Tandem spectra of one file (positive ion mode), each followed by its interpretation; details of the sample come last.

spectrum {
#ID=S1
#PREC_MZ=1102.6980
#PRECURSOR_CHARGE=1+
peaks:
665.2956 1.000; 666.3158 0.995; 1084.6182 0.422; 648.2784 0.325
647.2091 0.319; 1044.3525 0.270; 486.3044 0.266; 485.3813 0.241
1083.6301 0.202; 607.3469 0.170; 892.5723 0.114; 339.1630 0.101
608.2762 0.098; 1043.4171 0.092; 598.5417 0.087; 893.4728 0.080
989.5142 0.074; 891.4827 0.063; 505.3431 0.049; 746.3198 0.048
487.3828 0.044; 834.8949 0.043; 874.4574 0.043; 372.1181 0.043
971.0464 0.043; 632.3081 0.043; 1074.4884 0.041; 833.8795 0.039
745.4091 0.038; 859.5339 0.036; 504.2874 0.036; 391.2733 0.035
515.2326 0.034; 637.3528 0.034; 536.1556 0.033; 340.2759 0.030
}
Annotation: [M+H]+ of C60H92N8O11; a weak lead is Aureobasidin A, CCC(C)C1NC(=O)C2CCCN2C(=O)C(Cc2ccccc2)N(C)C(=O)C(Cc2ccccc2)NC(=O)C(C(C)C)N(C)C(=O)C(C(C)CC)OC(=O)C(C(C)(C)O)N(C)C(=O)C(CC(C)C)NC(=O)C(C(C)C)N(C)C1=O or something close to it. The selected precursor is its M+1 isotope peak. Retention time: 11.4 min. Energy setting: 35.

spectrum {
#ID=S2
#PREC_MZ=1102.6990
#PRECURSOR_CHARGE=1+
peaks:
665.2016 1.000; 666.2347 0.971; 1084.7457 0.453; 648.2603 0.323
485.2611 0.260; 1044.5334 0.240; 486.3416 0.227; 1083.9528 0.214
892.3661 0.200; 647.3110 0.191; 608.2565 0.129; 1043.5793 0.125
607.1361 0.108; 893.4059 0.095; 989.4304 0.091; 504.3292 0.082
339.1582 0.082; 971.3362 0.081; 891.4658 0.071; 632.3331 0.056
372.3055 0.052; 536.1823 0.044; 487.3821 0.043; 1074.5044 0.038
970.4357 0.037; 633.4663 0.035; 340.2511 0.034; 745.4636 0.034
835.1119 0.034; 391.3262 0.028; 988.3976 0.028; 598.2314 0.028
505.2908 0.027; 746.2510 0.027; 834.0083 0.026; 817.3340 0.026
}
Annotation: [M+H]+ of C60H92N8O11; a weak lead is Aureobasidin A, CCC(C)C1NC(=O)C2CCCN2C(=O)C(Cc2ccccc2)N(C)C(=O)C(Cc2ccccc2)NC(=O)C(C(C)C)N(C)C(=O)C(C(C)CC)OC(=O)C(C(C)(C)O)N(C)C(=O)C(CC(C)C)NC(=O)C(C(C)C)N(C)C1=O or something close to it. The selected precursor is its M+1 isotope peak. Retention time: 11.4 min. Energy setting: 35.

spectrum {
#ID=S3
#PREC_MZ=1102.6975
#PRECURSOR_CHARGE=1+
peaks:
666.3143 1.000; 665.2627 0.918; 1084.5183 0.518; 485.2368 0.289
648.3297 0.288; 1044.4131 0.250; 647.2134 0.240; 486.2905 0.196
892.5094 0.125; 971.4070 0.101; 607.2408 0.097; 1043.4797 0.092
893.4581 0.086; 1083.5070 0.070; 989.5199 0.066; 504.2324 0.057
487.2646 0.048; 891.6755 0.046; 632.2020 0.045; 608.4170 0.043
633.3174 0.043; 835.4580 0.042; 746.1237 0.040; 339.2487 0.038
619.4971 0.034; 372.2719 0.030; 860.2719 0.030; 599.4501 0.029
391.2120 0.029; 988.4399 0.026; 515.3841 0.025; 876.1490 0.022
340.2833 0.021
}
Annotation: [M+H]+ of C60H92N8O11; a weak lead is Aureobasidin A, CCC(C)C1NC(=O)C2CCCN2C(=O)C(Cc2ccccc2)N(C)C(=O)C(Cc2ccccc2)NC(=O)C(C(C)C)N(C)C(=O)C(C(C)CC)OC(=O)C(C(C)(C)O)N(C)C(=O)C(CC(C)C)NC(=O)C(C(C)C)N(C)C1=O or something close to it. The selected precursor is its M+1 isotope peak. Retention time: 11.5 min. Energy setting: 35.

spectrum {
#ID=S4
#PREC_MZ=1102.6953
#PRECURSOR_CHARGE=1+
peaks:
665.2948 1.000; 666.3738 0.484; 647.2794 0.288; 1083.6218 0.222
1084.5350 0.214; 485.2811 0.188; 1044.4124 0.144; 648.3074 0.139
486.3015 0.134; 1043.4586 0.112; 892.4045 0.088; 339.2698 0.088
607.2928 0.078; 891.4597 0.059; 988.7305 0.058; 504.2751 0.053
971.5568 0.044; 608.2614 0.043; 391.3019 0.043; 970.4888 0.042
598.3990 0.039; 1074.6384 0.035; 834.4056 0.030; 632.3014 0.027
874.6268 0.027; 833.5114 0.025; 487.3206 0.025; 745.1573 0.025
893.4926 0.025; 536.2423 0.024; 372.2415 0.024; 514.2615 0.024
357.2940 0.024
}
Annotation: [M+H]+ of C60H92N8O11; a weak lead is Aureobasidin A, CCC(C)C1NC(=O)C2CCCN2C(=O)C(Cc2ccccc2)N(C)C(=O)C(Cc2ccccc2)NC(=O)C(C(C)C)N(C)C(=O)C(C(C)CC)OC(=O)C(C(C)(C)O)N(C)C(=O)C(CC(C)C)NC(=O)C(C(C)C)N(C)C1=O or something close to it. The selected precursor is its M+1 isotope peak. Retention time: 11.5 min. Energy setting: 35.

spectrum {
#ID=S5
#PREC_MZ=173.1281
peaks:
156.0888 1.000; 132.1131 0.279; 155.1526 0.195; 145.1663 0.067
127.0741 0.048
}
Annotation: Best ion formula, uncertain: C8H17N2O2+. A better scan would help confirm this. Retention time: 11.5 min. Energy setting: 35.

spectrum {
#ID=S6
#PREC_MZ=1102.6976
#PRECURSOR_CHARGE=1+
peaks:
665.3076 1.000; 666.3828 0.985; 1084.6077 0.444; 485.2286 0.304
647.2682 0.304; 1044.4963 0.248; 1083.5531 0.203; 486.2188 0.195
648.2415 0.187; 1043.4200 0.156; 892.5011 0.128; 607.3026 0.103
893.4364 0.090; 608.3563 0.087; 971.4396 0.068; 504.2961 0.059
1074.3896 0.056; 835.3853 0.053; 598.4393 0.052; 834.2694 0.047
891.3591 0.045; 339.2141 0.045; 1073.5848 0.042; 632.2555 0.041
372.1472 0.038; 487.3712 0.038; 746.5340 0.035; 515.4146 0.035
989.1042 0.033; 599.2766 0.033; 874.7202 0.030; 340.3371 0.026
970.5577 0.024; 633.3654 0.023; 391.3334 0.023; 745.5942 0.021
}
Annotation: [M+H]+ of C60H92N8O11; a weak lead is Aureobasidin A, CCC(C)C1NC(=O)C2CCCN2C(=O)C(Cc2ccccc2)N(C)C(=O)C(Cc2ccccc2)NC(=O)C(C(C)C)N(C)C(=O)C(C(C)CC)OC(=O)C(C(C)(C)O)N(C)C(=O)C(CC(C)C)NC(=O)C(C(C)C)N(C)C1=O or something close to it. The selected precursor is its M+1 isotope peak. Retention time: 11.6 min. Energy setting: 35.

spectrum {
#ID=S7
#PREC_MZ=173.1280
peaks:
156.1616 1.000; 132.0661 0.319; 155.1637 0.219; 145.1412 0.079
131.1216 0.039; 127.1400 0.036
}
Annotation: Composition C8H17N2O2+; not identified further. A better scan would help confirm this. Much of the strong signal is not assigned to this ion. Retention time: 11.6 min. Energy setting: 35.

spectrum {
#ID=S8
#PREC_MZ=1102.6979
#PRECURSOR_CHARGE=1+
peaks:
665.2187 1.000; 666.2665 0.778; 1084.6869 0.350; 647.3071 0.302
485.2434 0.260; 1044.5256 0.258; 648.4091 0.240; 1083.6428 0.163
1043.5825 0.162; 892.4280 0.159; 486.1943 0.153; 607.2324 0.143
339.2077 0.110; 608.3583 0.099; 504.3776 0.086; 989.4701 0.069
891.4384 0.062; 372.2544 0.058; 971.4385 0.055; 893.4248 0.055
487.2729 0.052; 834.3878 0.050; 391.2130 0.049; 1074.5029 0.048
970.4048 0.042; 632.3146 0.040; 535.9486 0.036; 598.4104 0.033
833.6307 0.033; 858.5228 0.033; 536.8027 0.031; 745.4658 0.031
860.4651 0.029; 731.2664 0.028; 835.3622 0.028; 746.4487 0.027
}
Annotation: [M+H]+ of C60H92N8O11; a weak lead is Aureobasidin A, CCC(C)C1NC(=O)C2CCCN2C(=O)C(Cc2ccccc2)N(C)C(=O)C(Cc2ccccc2)NC(=O)C(C(C)C)N(C)C(=O)C(C(C)CC)OC(=O)C(C(C)(C)O)N(C)C(=O)C(CC(C)C)NC(=O)C(C(C)C)N(C)C1=O or something close to it. The selected precursor is its M+1 isotope peak. Retention time: 11.6 min. Energy setting: 35.

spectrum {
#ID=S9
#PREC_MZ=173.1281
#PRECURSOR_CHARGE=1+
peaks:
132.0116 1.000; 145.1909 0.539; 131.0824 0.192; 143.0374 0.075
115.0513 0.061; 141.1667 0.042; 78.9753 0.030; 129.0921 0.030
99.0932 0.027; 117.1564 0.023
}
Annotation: Best ion formula, uncertain: C8H17N2O2+. A better scan would help confirm this. Much of the strong signal is not assigned to this ion. Retention time: 11.6 min. Energy setting: 35.

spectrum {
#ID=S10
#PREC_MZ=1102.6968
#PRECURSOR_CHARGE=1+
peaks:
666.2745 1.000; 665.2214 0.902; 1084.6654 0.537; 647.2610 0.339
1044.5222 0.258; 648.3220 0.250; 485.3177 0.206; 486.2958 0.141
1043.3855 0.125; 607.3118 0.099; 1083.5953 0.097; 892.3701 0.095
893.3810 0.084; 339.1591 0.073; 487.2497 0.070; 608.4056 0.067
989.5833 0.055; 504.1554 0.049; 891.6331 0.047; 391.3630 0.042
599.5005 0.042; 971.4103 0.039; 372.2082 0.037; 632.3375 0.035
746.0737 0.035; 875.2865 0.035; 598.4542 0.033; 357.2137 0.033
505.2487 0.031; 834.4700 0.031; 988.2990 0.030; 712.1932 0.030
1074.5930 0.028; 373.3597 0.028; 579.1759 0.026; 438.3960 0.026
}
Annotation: [M+H]+ of C60H92N8O11; a weak lead is Aureobasidin A, CCC(C)C1NC(=O)C2CCCN2C(=O)C(Cc2ccccc2)N(C)C(=O)C(Cc2ccccc2)NC(=O)C(C(C)C)N(C)C(=O)C(C(C)CC)OC(=O)C(C(C)(C)O)N(C)C(=O)C(CC(C)C)NC(=O)C(C(C)C)N(C)C1=O or something close to it. The selected precursor is its M+1 isotope peak. Retention time: 11.6 min. Energy setting: 35.

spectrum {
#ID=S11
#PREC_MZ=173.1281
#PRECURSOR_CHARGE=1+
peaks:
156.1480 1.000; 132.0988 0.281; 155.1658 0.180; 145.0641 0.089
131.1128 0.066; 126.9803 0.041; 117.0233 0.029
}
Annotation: Best ion formula, uncertain: C8H17N2O2+. A better scan would help confirm this. Much of the strong signal is not assigned to this ion. Retention time: 11.7 min. Energy setting: 35.

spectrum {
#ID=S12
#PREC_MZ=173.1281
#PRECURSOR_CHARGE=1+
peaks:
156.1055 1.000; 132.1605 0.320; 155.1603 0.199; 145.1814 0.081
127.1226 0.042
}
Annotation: Best ion formula, uncertain: C8H17N2O2+. Retention time: 11.7 min. Energy setting: 35.

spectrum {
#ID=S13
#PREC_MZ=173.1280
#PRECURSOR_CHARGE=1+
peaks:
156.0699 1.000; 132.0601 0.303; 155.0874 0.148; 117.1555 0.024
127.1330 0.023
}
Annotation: Best ion formula, uncertain: C8H17N2O2+. A better scan would help confirm this. Much of the strong signal is not assigned to this ion. Retention time: 11.7 min. Energy setting: 35.

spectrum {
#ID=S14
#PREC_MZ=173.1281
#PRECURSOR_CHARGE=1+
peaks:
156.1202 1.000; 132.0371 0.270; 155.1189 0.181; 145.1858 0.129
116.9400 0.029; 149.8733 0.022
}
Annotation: Best ion formula, uncertain: C8H17N2O2+. A better scan would help confirm this. Much of the strong signal is not assigned to this ion. Retention time: 11.7 min. Energy setting: 35.

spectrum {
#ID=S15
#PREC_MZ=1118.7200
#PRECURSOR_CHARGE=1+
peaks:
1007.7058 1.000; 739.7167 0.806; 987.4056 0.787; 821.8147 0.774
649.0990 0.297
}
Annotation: Best ion formula, uncertain: C60H96N9O11+. This ion alone may not settle the call. Much of the strong signal is not assigned to this ion. Retention time: 11.8 min. Energy setting: 35.

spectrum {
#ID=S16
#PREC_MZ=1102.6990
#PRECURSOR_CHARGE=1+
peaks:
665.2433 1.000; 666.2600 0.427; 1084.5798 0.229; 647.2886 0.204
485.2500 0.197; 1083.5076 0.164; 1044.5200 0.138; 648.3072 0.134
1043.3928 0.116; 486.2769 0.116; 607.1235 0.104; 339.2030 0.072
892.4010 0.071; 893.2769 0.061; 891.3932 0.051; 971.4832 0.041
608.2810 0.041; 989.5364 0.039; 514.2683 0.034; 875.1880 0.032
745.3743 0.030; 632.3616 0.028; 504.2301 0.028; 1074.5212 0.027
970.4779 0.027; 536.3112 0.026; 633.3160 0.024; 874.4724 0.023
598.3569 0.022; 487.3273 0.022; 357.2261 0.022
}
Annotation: [M+H]+ of C60H92N8O11; a weak lead is Aureobasidin A, CCC(C)C1NC(=O)C2CCCN2C(=O)C(Cc2ccccc2)N(C)C(=O)C(Cc2ccccc2)NC(=O)C(C(C)C)N(C)C(=O)C(C(C)CC)OC(=O)C(C(C)(C)O)N(C)C(=O)C(CC(C)C)NC(=O)C(C(C)C)N(C)C1=O or something close to it. The selected precursor is its M+1 isotope peak. Retention time: 11.8 min. Energy setting: 35.

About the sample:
Source given for the study: Brassica oleracea var. capitata
Mass spectrometer: LTQ-FT (Thermo Fisher Scientific)
Sample metadata: organism: Brassica oleracea var. capitata; tissue: leaf; cultivar: Kanroku
Dataset: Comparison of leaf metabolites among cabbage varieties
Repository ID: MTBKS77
